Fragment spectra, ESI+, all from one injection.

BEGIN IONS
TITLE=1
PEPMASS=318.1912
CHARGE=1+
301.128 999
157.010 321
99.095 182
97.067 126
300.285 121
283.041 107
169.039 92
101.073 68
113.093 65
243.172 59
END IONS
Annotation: Composition C15H28NO6+; not identified further. A better scan would help confirm this. Some main peaks are unassigned, so the spectrum may be mixed. RT 0.1 min.

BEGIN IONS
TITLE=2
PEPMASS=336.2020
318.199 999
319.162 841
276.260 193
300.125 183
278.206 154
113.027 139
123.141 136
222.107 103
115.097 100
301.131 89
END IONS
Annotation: Best ion formula, uncertain: C15H30NO7+. Another ion of the same compound would help confirm this. RT 0.1 min.

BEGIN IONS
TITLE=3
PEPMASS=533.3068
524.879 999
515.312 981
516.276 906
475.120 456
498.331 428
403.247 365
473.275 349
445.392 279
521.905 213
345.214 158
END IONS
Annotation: Best ion formula, uncertain: C28H46NaO8+. A better scan would help confirm this. RT 0.2 min.

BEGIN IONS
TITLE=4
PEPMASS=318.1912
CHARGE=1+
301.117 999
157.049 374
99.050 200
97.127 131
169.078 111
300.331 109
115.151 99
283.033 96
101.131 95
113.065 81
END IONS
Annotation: Composition C15H28NO6+; not identified further. A better scan would help confirm this. Some main peaks are unassigned, so the spectrum may be mixed. RT 0.4 min.

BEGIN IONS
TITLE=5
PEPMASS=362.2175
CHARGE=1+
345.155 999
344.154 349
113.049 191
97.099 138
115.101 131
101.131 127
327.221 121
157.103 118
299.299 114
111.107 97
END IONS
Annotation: Best ion formula, uncertain: C17H32NO7+. A better scan would help confirm this. Some main peaks are unassigned, so the spectrum may be mixed. RT 0.0 min.

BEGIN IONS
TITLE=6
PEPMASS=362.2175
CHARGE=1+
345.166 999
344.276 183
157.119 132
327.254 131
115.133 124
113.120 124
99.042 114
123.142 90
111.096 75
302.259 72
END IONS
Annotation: Composition C17H32NO7+; not identified further. A better scan would help confirm this. Some main peaks are unassigned, so the spectrum may be mixed. RT 0.4 min.

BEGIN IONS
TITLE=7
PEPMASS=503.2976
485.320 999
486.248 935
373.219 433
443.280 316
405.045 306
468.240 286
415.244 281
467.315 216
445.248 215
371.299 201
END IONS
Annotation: Best ion formula, uncertain: C27H44NaO7+. RT 0.3 min.

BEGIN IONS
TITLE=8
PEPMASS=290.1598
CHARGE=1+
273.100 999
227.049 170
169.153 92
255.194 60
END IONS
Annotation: Composition C13H24NO6+; not identified further. A better scan would help confirm this. Some main peaks are unassigned, so the spectrum may be mixed. RT 0.4 min.

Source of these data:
Sample origin: Homo sapiens
Mass spectrometer: LTQ Velos ETD
Method: LC-MS/MS lipidomics positive mode
Clinical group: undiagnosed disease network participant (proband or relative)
Material: blood plasma
Title: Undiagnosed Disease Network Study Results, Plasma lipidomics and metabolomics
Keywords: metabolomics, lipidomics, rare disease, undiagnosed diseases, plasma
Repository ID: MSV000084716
